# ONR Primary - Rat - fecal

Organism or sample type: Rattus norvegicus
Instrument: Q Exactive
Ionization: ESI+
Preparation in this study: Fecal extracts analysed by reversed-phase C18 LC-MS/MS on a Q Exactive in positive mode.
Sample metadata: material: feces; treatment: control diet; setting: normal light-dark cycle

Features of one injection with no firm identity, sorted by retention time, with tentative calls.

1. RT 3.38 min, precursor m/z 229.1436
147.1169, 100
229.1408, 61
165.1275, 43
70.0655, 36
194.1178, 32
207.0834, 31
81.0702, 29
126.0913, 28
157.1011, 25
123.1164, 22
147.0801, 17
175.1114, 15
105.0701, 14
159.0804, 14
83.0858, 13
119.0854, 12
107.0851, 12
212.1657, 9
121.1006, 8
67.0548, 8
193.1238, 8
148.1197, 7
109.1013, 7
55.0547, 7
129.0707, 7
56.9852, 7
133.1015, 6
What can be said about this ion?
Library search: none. No formula scored well. Neutral losses: 3 H2O to 175.1114, CH2O2 + H2O to 165.1275, C6H10O4 to 83.0858. Low-mass fragments fit 165.1275 C11H17O+, 123.1164 C9H15+, 121.1006 C9H13+, 109.1013 C8H13+, 107.0851 C8H11+, 83.0858 C6H11+, 81.0702 C6H9+, 70.0655 C4H8N+, 67.0548 C5H7+, 55.0547 C4H7+.

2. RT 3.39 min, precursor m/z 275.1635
275.1646, 100 C17H23O3+ (precursor)
229.1586, 26 C16H21O+ loss of CH2O2
150.0915, 15
233.1660, 12
147.1168, 9 C11H15+
171.1173, 8 C13H15+
211.1481, 7 C16H19+ loss of CH2O2 + H2O
97.0648, 5 C6H9O+
152.0708, 5
119.0854, 4 C9H11+
236.7872, 4
105.0702, 4 C8H9+
173.0965, 4 C12H13O+
91.9141, 3
93.0189, 3
83.0482, 3
Identity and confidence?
Ion C17H23O3+, likely [M+H]+ of C17H22O3; structure open. Estimated probability 0.78.
Ranked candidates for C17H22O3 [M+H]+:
CC12CCCC3(OC1=O)C2CC=C1CC(=O)CCC13C 0.41
CC12CCC(=O)C=C1CCC1C2=CCCC1(C)C(=O)O 0.07
CC1(C(=O)O)CCCC2(C)C3=CC(=O)CCC3=CCC12 0.06
CC12CCC3C4COC(=O)C=C4CCC3C1CCC2=O 0.03
something else 0.43

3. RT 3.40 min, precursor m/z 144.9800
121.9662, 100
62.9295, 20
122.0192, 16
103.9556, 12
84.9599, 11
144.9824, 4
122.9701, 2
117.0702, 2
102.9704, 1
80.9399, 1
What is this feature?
Likely inorganic or metal-containing ion. Estimated probability 0.80.

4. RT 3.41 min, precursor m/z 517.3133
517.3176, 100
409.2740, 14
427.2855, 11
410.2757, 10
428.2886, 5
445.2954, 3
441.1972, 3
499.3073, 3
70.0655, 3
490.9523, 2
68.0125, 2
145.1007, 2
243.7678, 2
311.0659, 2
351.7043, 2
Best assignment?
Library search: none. No formula scored well. Low-mass fragments fit 145.1007 C11H13+, 70.0655 C4H8N+, 68.0125 C3H2NO+.

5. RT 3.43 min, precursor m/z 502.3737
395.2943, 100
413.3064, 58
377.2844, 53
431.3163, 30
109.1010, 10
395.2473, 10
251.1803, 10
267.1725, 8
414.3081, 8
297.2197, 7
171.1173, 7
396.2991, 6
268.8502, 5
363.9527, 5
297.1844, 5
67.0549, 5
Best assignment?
Ion C27H52NO7+, likely [M+NH4]+ of C27H48O7; structure open. Some main peaks are unassigned, so the spectrum may be mixed.

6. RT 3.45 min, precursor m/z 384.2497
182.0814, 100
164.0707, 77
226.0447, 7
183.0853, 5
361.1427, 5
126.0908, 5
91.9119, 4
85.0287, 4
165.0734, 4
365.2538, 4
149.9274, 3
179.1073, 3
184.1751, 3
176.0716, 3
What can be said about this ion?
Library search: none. Ranked ion formulas (unconfirmed): C19H34N3O5+ (67% of fragment height). The first would be C19H33N3O5 as [M+H]+. Under C19H34N3O5+: main product ions: 182.0814 C9H12NO3+, 164.0707 C9H10NO2+, 126.0908 C7H12NO+, 85.0287 C4H5O2+.

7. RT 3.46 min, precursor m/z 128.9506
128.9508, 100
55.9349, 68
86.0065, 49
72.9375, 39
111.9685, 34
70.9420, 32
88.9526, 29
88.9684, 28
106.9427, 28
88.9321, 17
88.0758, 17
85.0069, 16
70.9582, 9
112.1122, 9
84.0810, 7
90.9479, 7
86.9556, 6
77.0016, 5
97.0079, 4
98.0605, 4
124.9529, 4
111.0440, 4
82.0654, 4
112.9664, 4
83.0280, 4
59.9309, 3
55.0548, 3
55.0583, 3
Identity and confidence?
Likely inorganic or metal-containing ion. Estimated probability 0.80.

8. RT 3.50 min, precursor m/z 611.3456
345.1818, 100 C19H25N2O4+
470.2668, 41
611.3431, 26 C33H47N4O7+ (precursor)
166.0864, 22 C9H12NO2+
180.1016, 16 C10H14NO2+
486.2582, 14 C26H36N3O6+
124.0760, 8 C7H10NO+
98.0600, 7 C5H8NO+
471.2644, 6 C30H35N2O3+
346.1883, 6
178.0865, 5 C10H12NO2+
83.0858, 5 C6H11+
285.1600, 4 C17H21N2O2+
91.9137, 4
167.0886, 4
291.8595, 4
99.8873, 4
82.1092, 3
80.9613, 3
Identity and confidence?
Ion C33H47N4O7+, likely [M+H]+ of C33H46N4O7; structure open. Class: Tetrapyrroles and derivatives. Estimated probability 0.87.
Ranked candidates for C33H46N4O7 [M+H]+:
CCC1C(C=C2NC(Cc3[nH]c(CC4NC(=O)C(C(C)O)=C4C)c(C)c3CCC(=O)O)=C(CCC(=O)O)C2C)NC(=O)C1C 0.09
CCC1C(CC2=NC(Cc3[nH]c(CC4NC(=O)C(CCO)=C4C)c(C)c3CCC(=O)O)C(CCC(=O)O)=C2C)NC(=O)C1C (in silico) 0.07
CCC1=C(C)C(Cc2[nH]c(Cc3[nH]c(CC4NC(=O)C(C)C4CCO)c(C)c3CCC(=O)O)c(CCC(=O)O)c2C)NC1=O (in silico) 0.04
something else 0.80

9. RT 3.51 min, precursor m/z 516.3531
427.2847, 100 C27H39O4+ loss of H11NO4
409.2737, 68
445.2957, 34 C27H41O5+ loss of H9NO3
410.2756, 18
381.2814, 14
251.1796, 11 C19H23+
113.0959, 8 C7H13O+
223.1496, 6
428.2864, 5
446.2971, 5
147.1179, 4 C11H15+
145.1018, 4 C11H13+
81.0703, 3
205.8692, 3
93.0702, 3
52.0124, 3
54.0077, 3
What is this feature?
Ion C27H50NO8+, likely [M+NH4]+ of C27H46O8; structure open. Class: Steroids and steroid derivatives. Estimated probability 0.86.

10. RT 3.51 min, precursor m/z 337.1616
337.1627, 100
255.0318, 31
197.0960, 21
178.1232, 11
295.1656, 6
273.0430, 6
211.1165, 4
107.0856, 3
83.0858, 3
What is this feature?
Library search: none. No formula scored well. Low-mass fragments fit 107.0856 C8H11+, 83.0858 C6H11+.

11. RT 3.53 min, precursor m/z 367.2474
331.2273, 100 C21H31O3+ loss of 2 H2O
348.2177, 46
349.2321, 22
147.1168, 18 C11H15+
90.9764, 16
93.0698, 16 C7H9+
159.1169, 16 C12H15+
107.0859, 16 C8H11+
89.0103, 15
133.1013, 14 C10H13+
162.0916, 14
81.0705, 14 C6H9+
109.1013, 12 C8H13+
133.8666, 12
119.0855, 11 C9H11+
100.0691, 11
120.9552, 11
269.7805, 10
75.9574, 9
What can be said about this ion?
Ion formula probably C21H35O5+. Estimated probability 0.84.
Ranked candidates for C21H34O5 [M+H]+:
CC1(CCC(=O)O)C(CC(=O)O)CCC2C1CCC1(C)C2CCC1(C)O 0.13
something else 0.87

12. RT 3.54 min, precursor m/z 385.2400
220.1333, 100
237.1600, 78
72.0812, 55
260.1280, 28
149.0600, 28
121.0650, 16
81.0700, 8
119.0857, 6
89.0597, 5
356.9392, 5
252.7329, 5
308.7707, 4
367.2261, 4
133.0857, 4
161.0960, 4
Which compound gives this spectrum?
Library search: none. No formula scored well. Low-mass fragments fit 121.0650 C8H9O+, 119.0857 C9H11+, 89.0597 C4H9O2+, 81.0700 C6H9+, 72.0812 C4H10N+.

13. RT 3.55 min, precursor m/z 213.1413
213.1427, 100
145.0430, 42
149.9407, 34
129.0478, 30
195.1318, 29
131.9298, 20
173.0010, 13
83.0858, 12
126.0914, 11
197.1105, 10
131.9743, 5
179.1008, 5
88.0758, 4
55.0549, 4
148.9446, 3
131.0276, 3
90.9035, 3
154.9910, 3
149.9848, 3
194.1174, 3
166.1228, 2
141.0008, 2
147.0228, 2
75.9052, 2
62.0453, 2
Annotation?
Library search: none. No formula scored well. Neutral losses: H2O to 195.1318. Low-mass fragments fit 83.0858 C6H11+, 55.0549 C4H7+.

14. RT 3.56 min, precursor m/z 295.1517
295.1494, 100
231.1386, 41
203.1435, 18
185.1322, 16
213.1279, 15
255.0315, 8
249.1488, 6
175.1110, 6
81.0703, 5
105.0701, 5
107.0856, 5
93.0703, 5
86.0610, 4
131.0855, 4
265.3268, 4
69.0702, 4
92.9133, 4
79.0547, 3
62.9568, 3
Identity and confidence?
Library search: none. No formula scored well. Low-mass fragments fit 131.0855 C10H11+, 107.0856 C8H11+, 105.0701 C8H9+, 93.0703 C7H9+, 81.0703 C6H9+, 79.0547 C6H7+, 69.0702 C5H9+.

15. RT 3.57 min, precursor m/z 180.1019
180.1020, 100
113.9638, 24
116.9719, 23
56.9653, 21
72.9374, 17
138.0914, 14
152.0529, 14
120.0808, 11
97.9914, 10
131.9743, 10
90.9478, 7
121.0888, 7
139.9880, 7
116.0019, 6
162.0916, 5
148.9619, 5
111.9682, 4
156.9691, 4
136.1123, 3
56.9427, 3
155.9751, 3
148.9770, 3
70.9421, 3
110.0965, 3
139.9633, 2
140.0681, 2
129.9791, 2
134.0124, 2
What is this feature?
Ion formula C10H14NO2+; adduct and structure open. This scan alone may not settle the call.

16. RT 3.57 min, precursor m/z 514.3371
443.2791, 100 C27H39O5+ loss of H9NO3
297.2207, 83
279.2106, 51 C21H27+
425.2682, 43 C27H37O4+ loss of H11NO4
444.2851, 11
86.0964, 11
407.2562, 10
171.1175, 9 C13H15+
127.0749, 8 C7H11O2+
298.2248, 8
381.9010, 7
159.1163, 7 C12H15+
249.1661, 7
221.8249, 6
What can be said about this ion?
Ion C27H48NO8+, likely [M+NH4]+ of C27H44O8; structure open. Estimated probability 0.77.

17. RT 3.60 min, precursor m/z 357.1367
339.2325, 100
229.1600, 41 C16H21O+
171.1178, 33 C13H15+
275.1655, 27 C17H23O3+ loss of H2O3S
211.1493, 15 C16H19+
321.2217, 14
169.1018, 14 C13H13+
257.1542, 13 C17H21O2+ loss of H4O4S
107.0857, 11 C8H11+
159.1173, 11 C12H15+
279.2104, 10
147.1172, 9 C11H15+
230.1623, 8
109.1008, 8 C8H13+
173.1326, 8 C13H17+
95.0859, 7 C7H11+
144.8438, 7
What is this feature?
Ion formula probably C17H25O6S+. This ion alone may not settle the call. Estimated probability 0.58.

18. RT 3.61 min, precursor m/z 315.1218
133.0649, 100 C9H9O+
149.0599, 37 C9H9O2+
107.0492, 28 C7H7O+
123.0441, 20 C7H7O2+
297.1117, 19 C18H17O4+ loss of H2O
279.1012, 16 C18H15O3+ loss of 2 H2O
165.0548, 9 C9H9O3+
145.0648, 6 C10H9O+
105.0700, 5 C8H9+
315.1208, 5 C18H19O5+ (precursor)
261.0906, 4 C18H13O2+ loss of 3 H2O
269.1899, 4
121.0646, 4 C8H9O+
161.0601, 4
147.0808, 4
134.0680, 3
269.1543, 3
251.1078, 2
297.1847, 2
107.0853, 2
147.1165, 2
171.1168, 1
203.0697, 1
264.0773, 1
175.0752, 1
251.1807, 1
157.1008, 1
233.0962, 1
Identity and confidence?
[M+H]+ of C18H18O5; a weak lead is 6-Hydroxyenterolactone, O=C1OCC(Cc2cccc(O)c2)C1Cc1cc(O)ccc1O or something close to it. Class: Furanoid lignans. Estimated probability 0.52.
Ranked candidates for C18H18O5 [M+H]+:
5-Hydroxyenterolactone, O=C1OCC(Cc2cccc(O)c2)C1Cc1cc(O)cc(O)c1 0.26
4'-Hydroxyenterolactone, O=C1OCC(Cc2ccc(O)c(O)c2)C1Cc1cccc(O)c1 0.10
4-Hydroxyenterolactone, O=C1OCC(Cc2cccc(O)c2)C1Cc1ccc(O)c(O)c1 0.08
6'-Hydroxyenterolactone, O=C1OCC(Cc2cc(O)ccc2O)C1Cc1cccc(O)c1 0.04
6-Hydroxyenterolactone, O=C1OCC(Cc2cccc(O)c2)C1Cc1cc(O)ccc1O 0.04
something else 0.48

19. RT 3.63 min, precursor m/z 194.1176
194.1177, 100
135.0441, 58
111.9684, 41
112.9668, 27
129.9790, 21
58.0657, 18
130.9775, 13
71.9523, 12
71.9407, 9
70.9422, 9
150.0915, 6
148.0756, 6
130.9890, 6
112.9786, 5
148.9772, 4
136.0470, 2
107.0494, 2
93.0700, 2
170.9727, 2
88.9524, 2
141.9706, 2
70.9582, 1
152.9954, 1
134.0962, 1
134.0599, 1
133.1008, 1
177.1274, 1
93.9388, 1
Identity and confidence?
Ion C11H16NO2+, likely [M]+ of C11H16NO2; structure open.
